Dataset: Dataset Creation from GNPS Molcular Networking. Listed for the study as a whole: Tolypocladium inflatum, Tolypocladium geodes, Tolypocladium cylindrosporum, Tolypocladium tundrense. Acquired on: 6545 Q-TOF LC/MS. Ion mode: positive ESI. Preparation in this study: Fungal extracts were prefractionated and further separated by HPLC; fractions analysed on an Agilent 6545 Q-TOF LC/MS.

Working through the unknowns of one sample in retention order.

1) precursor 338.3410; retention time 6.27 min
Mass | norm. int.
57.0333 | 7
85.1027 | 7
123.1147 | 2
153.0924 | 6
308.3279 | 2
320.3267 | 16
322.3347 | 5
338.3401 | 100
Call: Tentative composition C22H44NO+. A better scan would help confirm this.

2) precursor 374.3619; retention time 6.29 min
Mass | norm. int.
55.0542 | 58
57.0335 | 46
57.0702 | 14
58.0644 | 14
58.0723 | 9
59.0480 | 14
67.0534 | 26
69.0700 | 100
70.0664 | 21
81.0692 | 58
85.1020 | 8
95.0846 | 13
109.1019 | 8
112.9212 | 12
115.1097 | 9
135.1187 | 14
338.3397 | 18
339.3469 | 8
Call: Tentative composition C22H48NO3+.
Candidates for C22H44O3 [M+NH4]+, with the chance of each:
- 22-hydroxydocosanoate, O=C(O)CCCCCCCCCCCCCCCCCCCCCO 0.20
- 9-hydroxydocosanoic acid, CCCCCCCCCCCCCC(O)CCCCCCCC(=O)O 0.05
- Methyl 21-hydroxyheneicosanoate, COC(=O)CCCCCCCCCCCCCCCCCCCCO 0.03
- other 0.72
Fragment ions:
- 55.0542: C4H7+
- 57.0335: C3H5O+
- 57.0702: C4H9+
- 67.0534: C5H7+
- 69.0700: C5H9+
- 81.0692: C6H9+
- 85.1020: C6H13+
- 95.0846: C7H11+
- 109.1019: C8H13+
- 338.3397: C22H44NO+ (2 H2O lost)

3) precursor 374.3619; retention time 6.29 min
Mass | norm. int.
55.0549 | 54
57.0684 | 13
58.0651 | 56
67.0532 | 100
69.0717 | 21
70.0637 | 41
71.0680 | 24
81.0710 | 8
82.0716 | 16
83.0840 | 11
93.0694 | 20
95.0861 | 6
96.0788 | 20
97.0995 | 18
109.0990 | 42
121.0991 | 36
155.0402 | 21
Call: The ion is C22H48NO3+. A better scan would help confirm this.

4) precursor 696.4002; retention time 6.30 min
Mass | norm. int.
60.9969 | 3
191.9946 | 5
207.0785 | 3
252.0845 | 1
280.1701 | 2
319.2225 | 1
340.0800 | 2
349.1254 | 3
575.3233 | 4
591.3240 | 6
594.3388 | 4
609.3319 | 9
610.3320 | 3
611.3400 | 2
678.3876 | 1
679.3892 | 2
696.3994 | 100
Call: Ranked ion formulas (unconfirmed): C38H60NNaO7P+ (88% of fragment height). Losses from the precursor: H2O to 678.3876.

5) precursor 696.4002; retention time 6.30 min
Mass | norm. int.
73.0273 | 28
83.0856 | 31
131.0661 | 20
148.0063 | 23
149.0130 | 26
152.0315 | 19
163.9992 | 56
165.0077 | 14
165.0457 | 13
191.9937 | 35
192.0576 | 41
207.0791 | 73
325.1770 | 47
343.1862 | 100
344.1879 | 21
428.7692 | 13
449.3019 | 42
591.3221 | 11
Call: Fragments with one fitting formula: 83.0856 C6H11+, 73.0273 C3H5O2+.

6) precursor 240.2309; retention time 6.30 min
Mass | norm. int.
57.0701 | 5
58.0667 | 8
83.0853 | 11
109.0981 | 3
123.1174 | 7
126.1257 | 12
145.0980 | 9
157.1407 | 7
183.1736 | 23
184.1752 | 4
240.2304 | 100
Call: Tentative composition C15H30NO+. A better scan would help confirm this.
Fragment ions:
- 57.0701: C4H9+
- 83.0853: C6H11+
- 123.1174: C9H15+
- 183.1736: C12H23O+ (C3H7N lost)
- 240.2304: C15H30NO+ precursor

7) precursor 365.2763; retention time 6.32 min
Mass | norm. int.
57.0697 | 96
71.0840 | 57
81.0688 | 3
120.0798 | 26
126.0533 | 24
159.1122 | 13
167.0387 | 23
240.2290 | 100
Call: The ion is C19H38N2NaO3+.

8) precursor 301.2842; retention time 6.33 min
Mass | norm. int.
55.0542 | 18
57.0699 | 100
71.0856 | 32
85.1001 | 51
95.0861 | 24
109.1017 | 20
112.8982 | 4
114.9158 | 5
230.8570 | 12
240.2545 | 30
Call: C17H37N2O2+; most likely C17H36N2O2 as [M+H]+. No structure assigned.
Candidates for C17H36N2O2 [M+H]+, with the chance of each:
- lauramidopropyl dimethylamine oxide, CCCCCCCCCCCC(=O)NCCC[N+](C)(C)[O-] 0.48
- 1-(dodecanoylamino)-N,N-dimethylpropan-1-amine oxide, CCCCCCCCCCCC(=O)NC(CC)[N+](C)(C)[O-] 0.06
- other 0.46
Fragment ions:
- 55.0542: C4H7+
- 57.0699: C4H9+
- 71.0856: C5H11+
- 85.1001: C6H13+
- 95.0861: C7H11+
- 109.1017: C8H13+

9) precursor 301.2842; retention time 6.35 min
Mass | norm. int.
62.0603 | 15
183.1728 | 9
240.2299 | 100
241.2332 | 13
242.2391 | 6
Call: The ion is C17H37N2O2+. A better scan would help confirm this.

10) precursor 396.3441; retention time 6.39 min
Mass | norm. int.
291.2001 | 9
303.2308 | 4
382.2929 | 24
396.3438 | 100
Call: Tentative composition C22H47NNaO3+. Another ion of the same compound would help confirm this.

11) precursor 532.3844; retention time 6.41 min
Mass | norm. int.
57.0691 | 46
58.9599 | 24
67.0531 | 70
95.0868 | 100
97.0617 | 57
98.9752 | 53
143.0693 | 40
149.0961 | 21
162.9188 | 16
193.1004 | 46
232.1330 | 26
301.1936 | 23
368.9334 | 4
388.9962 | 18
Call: Fragments with one fitting formula: 149.0961 C10H13O+, 57.0691 C4H9+.

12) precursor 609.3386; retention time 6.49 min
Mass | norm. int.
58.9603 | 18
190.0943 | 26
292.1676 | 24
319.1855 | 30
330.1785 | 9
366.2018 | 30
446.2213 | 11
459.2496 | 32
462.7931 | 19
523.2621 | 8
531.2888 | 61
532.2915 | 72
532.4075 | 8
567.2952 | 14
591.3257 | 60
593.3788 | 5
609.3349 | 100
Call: Ranked ion formulas (unconfirmed): C31H49N2O10+ (73% of fragment height). Losses from the precursor: H2O to 591.3257.

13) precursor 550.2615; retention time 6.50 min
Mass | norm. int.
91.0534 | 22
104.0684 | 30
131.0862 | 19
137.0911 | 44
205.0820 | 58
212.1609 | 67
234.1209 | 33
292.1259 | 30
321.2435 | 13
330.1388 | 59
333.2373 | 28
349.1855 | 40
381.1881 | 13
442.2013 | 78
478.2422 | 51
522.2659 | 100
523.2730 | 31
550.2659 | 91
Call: Losses from the precursor: CO to 522.2659. Fragments with one fitting formula: 131.0862 C10H11+, 91.0534 C7H7+. Often a marker: 91.0534 (benzyl or tropylium); isomers are possible.

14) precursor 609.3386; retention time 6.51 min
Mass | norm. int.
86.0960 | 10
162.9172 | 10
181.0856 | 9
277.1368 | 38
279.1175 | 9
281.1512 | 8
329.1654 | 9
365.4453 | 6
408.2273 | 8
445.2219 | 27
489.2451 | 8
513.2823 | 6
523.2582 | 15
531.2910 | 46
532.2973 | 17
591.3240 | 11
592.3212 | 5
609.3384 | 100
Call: Losses from the precursor: C6H6 to 531.2910. Fragments with one fitting formula: 86.0960 C5H12N+. Often a marker: 86.0960 (leucine or isoleucine immonium); isomers are possible.

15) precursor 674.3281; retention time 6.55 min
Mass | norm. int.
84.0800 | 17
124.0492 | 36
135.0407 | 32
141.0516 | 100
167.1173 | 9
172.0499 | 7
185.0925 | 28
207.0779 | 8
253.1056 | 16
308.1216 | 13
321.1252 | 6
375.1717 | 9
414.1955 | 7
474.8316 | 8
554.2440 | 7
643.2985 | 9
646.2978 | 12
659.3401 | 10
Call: Losses from the precursor: C2H4 to 646.2978. Fragments with one fitting formula: 84.0800 C5H10N+. Often a marker: 84.0800 (lysine or pipecolate immonium); isomers are possible.

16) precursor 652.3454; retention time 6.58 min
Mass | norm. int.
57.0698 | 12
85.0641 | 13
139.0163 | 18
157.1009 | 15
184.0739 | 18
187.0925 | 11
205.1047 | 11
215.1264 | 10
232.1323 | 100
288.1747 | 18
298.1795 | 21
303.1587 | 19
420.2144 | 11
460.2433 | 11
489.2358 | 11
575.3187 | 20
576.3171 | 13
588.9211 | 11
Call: Fragments with one fitting formula: 157.1009 C12H13+, 57.0698 C4H9+.

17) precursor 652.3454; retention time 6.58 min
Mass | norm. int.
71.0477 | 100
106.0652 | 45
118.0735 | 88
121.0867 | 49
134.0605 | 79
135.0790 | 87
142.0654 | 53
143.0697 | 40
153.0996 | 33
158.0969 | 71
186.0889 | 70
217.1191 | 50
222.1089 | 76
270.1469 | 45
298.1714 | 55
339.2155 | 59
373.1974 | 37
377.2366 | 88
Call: Fragments with one fitting formula: 158.0969 C11H12N+, 142.0654 C10H8N+, 121.0867 C5H13O3+, 106.0652 C7H8N+.

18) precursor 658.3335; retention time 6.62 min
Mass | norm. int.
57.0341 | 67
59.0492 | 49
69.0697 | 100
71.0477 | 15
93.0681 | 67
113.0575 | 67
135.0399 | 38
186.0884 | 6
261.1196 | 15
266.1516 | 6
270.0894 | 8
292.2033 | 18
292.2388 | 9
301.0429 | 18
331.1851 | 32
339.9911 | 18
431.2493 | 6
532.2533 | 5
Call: Fragments with one fitting formula: 69.0697 C5H9+, 59.0492 C3H7O+, 57.0341 C3H5O+.

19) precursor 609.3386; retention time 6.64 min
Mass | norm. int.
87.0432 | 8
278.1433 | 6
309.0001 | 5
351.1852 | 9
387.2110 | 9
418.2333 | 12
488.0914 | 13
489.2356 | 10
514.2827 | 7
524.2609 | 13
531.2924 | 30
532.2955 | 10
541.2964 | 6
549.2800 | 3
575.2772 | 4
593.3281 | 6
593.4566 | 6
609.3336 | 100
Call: Losses from the precursor: C6H6 to 531.2924. Fragments with one fitting formula: 87.0432 C4H7O2+.

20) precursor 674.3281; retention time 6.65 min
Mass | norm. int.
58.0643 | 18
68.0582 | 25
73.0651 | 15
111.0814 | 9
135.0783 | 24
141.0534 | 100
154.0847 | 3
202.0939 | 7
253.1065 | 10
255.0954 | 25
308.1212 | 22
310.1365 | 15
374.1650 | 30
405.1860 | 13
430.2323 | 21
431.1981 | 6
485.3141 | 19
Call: Fragments with one fitting formula: 73.0651 C4H9O+, 58.0643 C3H8N+.

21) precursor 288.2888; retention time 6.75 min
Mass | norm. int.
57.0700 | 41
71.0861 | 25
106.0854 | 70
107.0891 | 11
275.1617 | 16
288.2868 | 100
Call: Ranked ion formulas (unconfirmed): C17H38NO2+ (73% of fragment height). Under C17H38NO2+: assigned ions: 106.0854 C4H12NO2+, 71.0861 C5H11+, 57.0700 C4H9+.

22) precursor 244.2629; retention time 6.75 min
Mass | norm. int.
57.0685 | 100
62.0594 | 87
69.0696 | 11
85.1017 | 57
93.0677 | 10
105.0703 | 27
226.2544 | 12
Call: C15H34NO+; most likely C15H33NO as [M+H]+. No structure assigned.
Candidates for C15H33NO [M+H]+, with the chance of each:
- 2-(tridecan-2-ylamino)ethanol, CCCCCCCCCCCC(C)NCCO 0.15
- other 0.85
Fragment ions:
- 62.0594: C2H8NO+
- 69.0696: C5H9+
- 85.1017: C6H13+

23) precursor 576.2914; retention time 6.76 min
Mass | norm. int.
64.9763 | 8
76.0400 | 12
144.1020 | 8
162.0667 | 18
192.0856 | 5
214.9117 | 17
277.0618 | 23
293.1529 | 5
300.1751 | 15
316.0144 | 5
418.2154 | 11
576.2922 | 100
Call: Fragments with one fitting formula: 144.1020 C7H14NO2+, 76.0400 C2H6NO2+.

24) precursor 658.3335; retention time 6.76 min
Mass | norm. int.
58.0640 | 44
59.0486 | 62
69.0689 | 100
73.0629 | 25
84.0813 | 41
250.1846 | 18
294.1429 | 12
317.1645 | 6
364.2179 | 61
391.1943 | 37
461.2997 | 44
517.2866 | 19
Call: Fragments with one fitting formula: 84.0813 C5H10N+, 69.0689 C5H9+, 59.0486 C3H7O+, 58.0640 C3H8N+. Often a marker: 84.0813 (lysine or pipecolate immonium); isomers are possible.

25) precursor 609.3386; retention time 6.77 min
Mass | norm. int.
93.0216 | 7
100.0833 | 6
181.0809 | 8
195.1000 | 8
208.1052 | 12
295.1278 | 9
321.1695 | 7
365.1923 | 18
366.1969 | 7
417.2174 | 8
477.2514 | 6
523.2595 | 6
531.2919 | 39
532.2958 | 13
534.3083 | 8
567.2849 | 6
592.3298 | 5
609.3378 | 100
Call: Losses from the precursor: C2H5NO2 to 534.3083, C6H6 to 531.2919.
